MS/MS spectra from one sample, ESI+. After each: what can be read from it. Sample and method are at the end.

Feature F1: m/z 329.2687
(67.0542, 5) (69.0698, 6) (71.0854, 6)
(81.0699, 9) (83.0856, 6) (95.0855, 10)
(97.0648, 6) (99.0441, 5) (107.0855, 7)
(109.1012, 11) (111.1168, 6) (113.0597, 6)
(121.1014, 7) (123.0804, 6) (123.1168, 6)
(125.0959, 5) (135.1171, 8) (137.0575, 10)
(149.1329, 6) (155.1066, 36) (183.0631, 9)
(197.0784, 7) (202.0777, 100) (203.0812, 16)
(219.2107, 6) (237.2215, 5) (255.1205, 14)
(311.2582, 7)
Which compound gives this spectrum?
Ion formula C19H37O4+; adduct and structure open. Some main peaks are unassigned, so the spectrum may be mixed. Eluted at 603 s.

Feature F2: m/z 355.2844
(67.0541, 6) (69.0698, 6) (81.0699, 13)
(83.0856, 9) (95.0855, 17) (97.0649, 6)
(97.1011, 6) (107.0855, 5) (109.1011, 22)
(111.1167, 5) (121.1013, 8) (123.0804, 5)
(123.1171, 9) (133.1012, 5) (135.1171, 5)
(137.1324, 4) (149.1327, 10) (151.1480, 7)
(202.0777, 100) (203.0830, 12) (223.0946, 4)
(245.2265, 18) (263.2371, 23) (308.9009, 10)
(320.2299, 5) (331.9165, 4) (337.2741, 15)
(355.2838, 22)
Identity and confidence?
Likely formula C21H38O4 ([M+H]+, ion C21H39O4+). Eluted at 609 s.

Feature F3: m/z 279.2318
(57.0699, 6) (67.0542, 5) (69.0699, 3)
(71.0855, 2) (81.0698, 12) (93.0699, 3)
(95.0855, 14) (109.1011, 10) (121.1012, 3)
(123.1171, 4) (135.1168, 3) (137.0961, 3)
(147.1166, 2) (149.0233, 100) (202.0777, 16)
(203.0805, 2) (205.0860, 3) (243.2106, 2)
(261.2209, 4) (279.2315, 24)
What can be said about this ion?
Ion formula C18H31O2+; adduct and structure open. Some main peaks are unassigned, so the spectrum may be mixed. Eluted at 612 s.

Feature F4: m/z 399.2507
(55.0542, 13) [C4H7+] (57.0699, 29) [C4H9+ from *CCCC] (59.0492, 5) [C3H7O+]
(70.0652, 5) (83.0855, 23) [C6H11+] (95.0855, 4)
(98.9843, 4) (100.1120, 4) (101.0962, 23) [C6H13O+ from *CCOCCCC]
(109.1014, 7) [C8H13+] (111.0804, 4) [C7H11O+] (121.1014, 7) [C9H13+]
(123.0416, 5) (123.0805, 4) [C8H11O+] (143.0107, 13) [C2H8O5P+]
(157.9944, 4) (181.0838, 4) (199.0731, 67) [C6H16O5P+]
(202.0777, 100) (203.0830, 18) (209.0786, 6)
(247.2843, 4) (267.1194, 5) (296.2949, 5)
(299.1617, 39) [C12H28O6P+ from *OP(=O)(OCCOCCCC)OCCOCCCC] (313.1300, 4) (325.1599, 4)
(399.2520, 24) [precursor]
What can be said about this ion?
Likely Tri(butoxyethyl)phosphate, CCCCOCCOP(=O)(OCCOCCCC)OCCOCCCC (C18H39O7P, [M+H]+). Class: Organic phosphoric acids and derivatives. Eluted at 606 s.
Structure candidates for C18H39O7P [M+H]+, most likely first: Tri(butoxyethyl)phosphate, CCCCOCCOP(=O)(OCCOCCCC)OCCOCCCC, p=76% | tris[2-(2-methylpropoxy)ethyl] phosphate, CC(C)COCCOP(=O)(OCCOCC(C)C)OCCOCC(C)C, p=3% | other, p=21%

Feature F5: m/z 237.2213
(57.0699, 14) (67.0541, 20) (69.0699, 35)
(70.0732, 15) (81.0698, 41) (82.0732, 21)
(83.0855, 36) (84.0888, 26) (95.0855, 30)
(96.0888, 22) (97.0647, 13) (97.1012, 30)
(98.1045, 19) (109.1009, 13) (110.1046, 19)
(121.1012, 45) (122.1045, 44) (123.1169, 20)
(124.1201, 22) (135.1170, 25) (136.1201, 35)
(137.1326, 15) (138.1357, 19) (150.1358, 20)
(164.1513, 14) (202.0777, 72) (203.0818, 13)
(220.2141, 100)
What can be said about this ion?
Ion formula C16H29O+; adduct and structure open. Possibly formed in the source. Some main peaks are unassigned, so the spectrum may be mixed. Eluted at 596 s.

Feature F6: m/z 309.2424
(67.0542, 12) [C5H7+] (69.0698, 18) [C5H9+] (81.0698, 21) [C6H9+]
(83.0855, 21) [C6H11+] (85.0648, 8) [C5H9O+] (93.0699, 9) [C7H9+]
(95.0491, 7) [C6H7O+] (95.0855, 32) [C7H11+] (99.0805, 10) [C6H11O+]
(107.0855, 11) [C8H11+] (109.1011, 56) [C8H13+] (121.1012, 11) [C9H13+]
(123.0805, 15) [C8H11O+] (123.1167, 21) [C9H15+] (133.1014, 8) [C10H13+]
(135.1170, 10) [C10H15+] (137.1323, 7) [C10H17+] (149.1326, 17) [C11H17+]
(151.1483, 13) [C11H19+] (163.1115, 7) [C11H15O+] (163.1485, 8) [C12H19+]
(179.1431, 9) [C12H19O+] (202.0777, 100) (203.0850, 17)
(251.1259, 12) (277.2162, 28) [C18H29O2+ (loss of CH4O)] (291.2317, 9) [C19H31O2+ (loss of H2O)]
(309.2422, 66) [precursor]
Best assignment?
Ion formula C19H33O3+; adduct and structure open. Eluted at 599 s.

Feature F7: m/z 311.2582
(55.0542, 9) [C4H7+] (57.0335, 12) [C3H5O+] (57.0699, 13) [C4H9+]
(67.0542, 15) [C5H7+] (69.0699, 34) [C5H9+] (71.0856, 13) [C5H11+]
(73.0397, 9) (79.0543, 7) [C6H7+] (81.0698, 23) [C6H9+]
(83.0855, 22) [C6H11+] (93.0700, 8) [C7H9+] (95.0855, 26) [C7H11+]
(97.0648, 9) [C6H9O+] (97.1011, 18) [C7H13+] (99.0804, 7) [C6H11O+]
(107.0854, 13) [C8H11+] (109.1011, 20) [C8H13+] (111.0805, 8) [C7H11O+]
(113.0709, 12) (121.1011, 18) [C9H13+] (123.0417, 9)
(123.1169, 11) [C9H15+] (135.1169, 16) [C10H15+] (202.0777, 69)
(203.0828, 12) (237.1100, 10) (279.2324, 10) [C18H31O2+ (loss of CH4O)]
(311.2584, 100) [precursor]
What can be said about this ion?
Ion formula C19H35O3+; adduct and structure open. Class: Glycerolipids. Eluted at 604 s.

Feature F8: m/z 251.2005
(67.0542, 15) [C5H7+] (69.0699, 12) [C5H9+] (81.0698, 25) [C6H9+]
(83.0857, 8) [C6H11+] (93.0698, 15) [C7H9+] (95.0855, 26) [C7H11+]
(97.0648, 8) [C6H9O+] (107.0856, 14) [C8H11+] (109.1011, 20) [C8H13+]
(119.0857, 11) [C9H11+] (121.1013, 20) [C9H13+] (123.0806, 20) [C8H11O+]
(123.1169, 13) [C9H15+] (125.0962, 9) [C8H13O+] (133.1014, 12) [C10H13+]
(135.0804, 15) [C9H11O+] (135.1167, 16) [C10H15+] (137.0965, 8) [C9H13O+]
(149.0964, 12) [C10H13O+] (159.1170, 10) (167.1069, 13) [C10H15O2+ (loss of C6H12)]
(191.1800, 9) [C14H23+ (loss of C2H4O2)] (193.0837, 14) (202.0777, 100)
(203.0815, 16) (215.1794, 14) [C16H23+ (loss of 2 H2O)] (233.1897, 22) [C16H25O+ (loss of H2O)]
(251.2008, 91) [precursor]
Identity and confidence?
Likely formula C16H26O2 ([M+H]+, ion C16H27O2+). Eluted at 597 s.
Structure candidates for C16H26O2 [M+H]+, most likely first: Sclareolide, CC1(C)CCCC2(C)C1CCC1(C)OC(=O)CC12, p=5% | other, p=95%

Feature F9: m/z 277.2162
(67.0542, 8) [C5H7+] (69.0699, 8) [C5H9+] (79.0542, 7) [C6H7+]
(81.0699, 11) [C6H9+] (83.0855, 6) [C6H11+] (93.0699, 14) [C7H9+]
(95.0854, 13) [C7H11+] (105.0698, 5) [C8H9+] (107.0855, 14) [C8H11+]
(109.1012, 9) [C8H13+] (119.0854, 5) [C9H11+] (121.1013, 12) [C9H13+]
(123.0805, 8) [C8H11O+] (123.1168, 5) [C9H15+] (133.1013, 11) [C10H13+]
(135.1169, 11) [C10H15+] (147.1171, 6) [C11H15+] (149.1323, 10) [C11H17+]
(151.0752, 5) [C9H11O2+] (153.1273, 6) [C10H17O+] (161.1322, 7) [C12H17+]
(165.1275, 5) [C11H17O+] (202.0777, 46) (203.0822, 7)
(231.2109, 11) [C17H27+ (loss of CH2O2)] (241.1949, 6) [C18H25+ (loss of 2 H2O)] (259.2054, 12) [C18H27O+ (loss of H2O)]
(277.2161, 100) [precursor]
Which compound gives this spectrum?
Ion formula C18H29O2+; adduct and structure open. Eluted at 612 s.

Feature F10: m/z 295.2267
(67.0542, 13) [C5H7+] (71.0855, 45) [C5H11+] (81.0699, 21) [C6H9+]
(83.0854, 12) [C6H11+] (93.0698, 26) [C7H9+] (95.0854, 23) [C7H11+]
(97.0647, 13) [C6H9O+] (99.0804, 55) [C6H11O+] (107.0856, 19) [C8H11+]
(109.1012, 21) [C8H13+] (119.0854, 15) [C9H11+] (121.1011, 28) [C9H13+]
(123.0418, 13) (123.0803, 12) [C8H11O+] (133.1008, 10) [C10H13+]
(135.1169, 30) [C10H15+] (137.0962, 13) [C9H13O+] (147.1168, 14) [C11H15+]
(149.1324, 20) [C11H17+] (151.1116, 25) [C10H15O+] (161.1326, 22) [C12H17+]
(179.1430, 74) [C12H19O+] (195.0991, 10) (202.0777, 69)
(235.1690, 13) [C15H23O2+ (loss of C3H8O)] (237.1098, 16) (277.2161, 100) [C18H29O2+ (loss of H2O)]
(295.2265, 53) [precursor]
Identity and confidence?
Likely formula C18H30O3 ([M+H]+, ion C18H31O3+). Eluted at 597 s.

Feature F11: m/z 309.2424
(55.0542, 9) [C4H7+] (57.0699, 8) [C4H9+] (67.0542, 20) [C5H7+]
(69.0698, 21) [C5H9+] (71.0855, 10) [C5H11+] (81.0698, 28) [C6H9+]
(83.0855, 15) [C6H11+] (93.0699, 9) [C7H9+] (95.0855, 38) [C7H11+]
(97.0649, 8) [C6H9O+] (97.1013, 9) [C7H13+] (107.0856, 12) [C8H11+]
(109.1011, 36) [C8H13+] (111.0805, 8) [C7H11O+] (121.1011, 17) [C9H13+]
(123.0805, 16) [C8H11O+] (123.1167, 17) [C9H15+] (133.1013, 13) [C10H13+]
(135.1169, 12) [C10H15+] (147.1169, 11) [C11H15+] (149.1326, 12) [C11H17+]
(151.1483, 10) [C11H19+] (165.1274, 10) [C11H17O+] (202.0777, 100)
(203.0828, 17) (251.1256, 13) (277.2162, 29) [C18H29O2+ (loss of CH4O)]
(309.2422, 85) [precursor]
Identity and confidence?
Ion formula C19H33O3+; adduct and structure open. Eluted at 605 s.

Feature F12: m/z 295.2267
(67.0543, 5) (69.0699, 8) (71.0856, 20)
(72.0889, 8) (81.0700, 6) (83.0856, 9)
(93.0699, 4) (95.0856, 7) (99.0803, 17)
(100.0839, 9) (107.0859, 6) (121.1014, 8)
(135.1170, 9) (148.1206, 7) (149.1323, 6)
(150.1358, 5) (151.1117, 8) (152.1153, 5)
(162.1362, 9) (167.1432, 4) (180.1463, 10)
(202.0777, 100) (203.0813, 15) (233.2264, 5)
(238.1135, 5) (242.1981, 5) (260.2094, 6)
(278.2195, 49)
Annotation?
Likely formula C18H30O3 ([M+H]+, ion C18H31O3+). Some main peaks are unassigned, so the spectrum may be mixed. Eluted at 599 s.

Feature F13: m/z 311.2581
(55.0542, 5) [C4H7+] (57.0335, 5) [C3H5O+] (57.0699, 6) [C4H9+]
(67.0542, 8) [C5H7+] (69.0699, 16) [C5H9+] (71.0855, 5) [C5H11+]
(81.0699, 13) [C6H9+] (83.0855, 16) [C6H11+] (93.0699, 7) [C7H9+]
(95.0855, 16) [C7H11+] (97.0648, 5) [C6H9O+] (97.1012, 12) [C7H13+]
(99.0805, 4) [C6H11O+] (107.0855, 7) [C8H11+] (109.1011, 10) [C8H13+]
(111.1169, 4) [C8H15+] (121.1012, 11) [C9H13+] (123.0417, 5)
(123.0805, 4) [C8H11O+] (123.1169, 7) [C9H15+] (125.0962, 3) [C8H13O+]
(135.1169, 11) [C10H15+] (137.1325, 4) [C10H17+] (149.1324, 5) [C11H17+]
(202.0777, 31) (203.0826, 4) (237.1096, 4)
(311.2580, 100) [precursor]
What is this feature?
Ion formula C19H35O3+; adduct and structure open. Eluted at 610 s.

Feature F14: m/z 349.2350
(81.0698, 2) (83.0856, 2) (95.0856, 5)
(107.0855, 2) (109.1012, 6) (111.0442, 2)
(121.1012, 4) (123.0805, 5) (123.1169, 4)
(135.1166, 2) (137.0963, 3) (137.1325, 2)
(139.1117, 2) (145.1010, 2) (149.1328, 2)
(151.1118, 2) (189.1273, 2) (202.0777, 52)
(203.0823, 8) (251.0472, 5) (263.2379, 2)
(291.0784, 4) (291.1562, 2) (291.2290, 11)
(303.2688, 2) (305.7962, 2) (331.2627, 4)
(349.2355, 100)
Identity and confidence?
Best ion formula, uncertain: C19H34NaO4+. Eluted at 607 s.

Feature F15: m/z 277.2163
(67.0542, 10) [C5H7+] (69.0698, 6) [C5H9+] (79.0542, 8) [C6H7+]
(81.0699, 12) [C6H9+] (83.0854, 5) [C6H11+] (93.0699, 11) [C7H9+]
(95.0854, 9) [C7H11+] (107.0855, 15) [C8H11+] (109.1011, 11) [C8H13+]
(119.0853, 6) [C9H11+] (121.1012, 10) [C9H13+] (123.0805, 7) [C8H11O+]
(123.1169, 5) [C9H15+] (133.1014, 10) [C10H13+] (135.1169, 11) [C10H15+]
(137.0961, 4) [C9H13O+] (147.1167, 9) [C11H15+] (149.1324, 11) [C11H17+]
(151.1118, 9) [C10H15O+] (161.1324, 4) [C12H17+] (163.1482, 5) [C12H19+]
(165.1276, 6) [C11H17O+] (202.0777, 64) (203.0822, 10)
(235.1687, 7) [C15H23O2+ (loss of C3H6)] (241.1950, 4) [C18H25+ (loss of 2 H2O)] (259.2064, 11) [C18H27O+ (loss of H2O)]
(277.2159, 100) [precursor]
What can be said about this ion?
Ion formula C18H29O2+; adduct and structure open. Eluted at 604 s.

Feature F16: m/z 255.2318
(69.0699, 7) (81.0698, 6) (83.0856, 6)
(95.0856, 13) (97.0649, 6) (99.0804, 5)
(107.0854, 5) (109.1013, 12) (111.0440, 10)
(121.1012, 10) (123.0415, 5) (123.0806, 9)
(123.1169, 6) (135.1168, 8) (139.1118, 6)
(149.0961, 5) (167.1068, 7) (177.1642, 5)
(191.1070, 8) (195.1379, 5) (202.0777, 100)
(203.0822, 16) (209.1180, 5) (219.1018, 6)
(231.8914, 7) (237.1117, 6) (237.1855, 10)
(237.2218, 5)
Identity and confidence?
Likely formula C16H30O2 ([M+H]+, ion C16H31O2+). Some main peaks are unassigned, so the spectrum may be mixed. Eluted at 597 s.

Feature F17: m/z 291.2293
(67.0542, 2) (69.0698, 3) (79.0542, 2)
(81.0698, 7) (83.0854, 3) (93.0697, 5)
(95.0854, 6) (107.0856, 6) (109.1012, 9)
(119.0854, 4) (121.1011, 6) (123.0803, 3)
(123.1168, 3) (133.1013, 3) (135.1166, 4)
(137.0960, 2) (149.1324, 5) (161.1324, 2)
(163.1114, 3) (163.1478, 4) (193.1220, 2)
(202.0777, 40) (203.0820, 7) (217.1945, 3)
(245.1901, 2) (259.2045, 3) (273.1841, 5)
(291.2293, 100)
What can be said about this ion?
Ion formula C17H32NaO2+; adduct and structure open. Another ion of the same compound would help confirm this. Eluted at 609 s.

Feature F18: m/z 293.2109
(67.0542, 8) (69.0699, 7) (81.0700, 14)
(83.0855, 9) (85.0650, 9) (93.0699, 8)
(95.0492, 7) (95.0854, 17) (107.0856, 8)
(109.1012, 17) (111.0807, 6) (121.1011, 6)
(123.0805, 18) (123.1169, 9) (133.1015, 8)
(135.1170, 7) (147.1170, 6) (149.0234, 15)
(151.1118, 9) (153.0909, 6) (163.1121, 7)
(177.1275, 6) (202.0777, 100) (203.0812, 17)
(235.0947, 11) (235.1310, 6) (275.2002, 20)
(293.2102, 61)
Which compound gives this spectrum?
Ion formula C18H29O3+; adduct and structure open. Eluted at 602 s.

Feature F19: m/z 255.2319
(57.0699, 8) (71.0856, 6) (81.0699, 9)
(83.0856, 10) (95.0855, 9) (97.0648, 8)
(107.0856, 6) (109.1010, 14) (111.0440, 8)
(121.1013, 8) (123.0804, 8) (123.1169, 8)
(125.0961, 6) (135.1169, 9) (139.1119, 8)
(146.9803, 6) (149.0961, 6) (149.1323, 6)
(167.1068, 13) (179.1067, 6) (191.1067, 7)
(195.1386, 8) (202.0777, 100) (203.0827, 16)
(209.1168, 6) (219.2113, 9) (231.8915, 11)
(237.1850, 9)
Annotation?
Likely formula C16H30O2 ([M+H]+, ion C16H31O2+). Some main peaks are unassigned, so the spectrum may be mixed. Eluted at 607 s.

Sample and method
Listed for the study as a whole: Synechococcus, environmental samples
MS platform: Orbitrap Exploris 480
Preparation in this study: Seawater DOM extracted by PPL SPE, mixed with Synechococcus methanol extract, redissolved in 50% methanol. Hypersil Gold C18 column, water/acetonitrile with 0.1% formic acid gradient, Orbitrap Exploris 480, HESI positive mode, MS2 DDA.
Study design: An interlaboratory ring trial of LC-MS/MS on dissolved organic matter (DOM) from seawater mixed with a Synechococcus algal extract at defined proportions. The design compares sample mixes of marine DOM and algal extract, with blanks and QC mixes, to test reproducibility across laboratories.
Run details: method: Pos mode, MS2, Orbitrap Exploris 480, C18; material: algal extract only
Study: DOM Interlab Ring Trial LCMS - Lab 26
Tags: LCMS, DOM, Algal, Interlab
MassIVE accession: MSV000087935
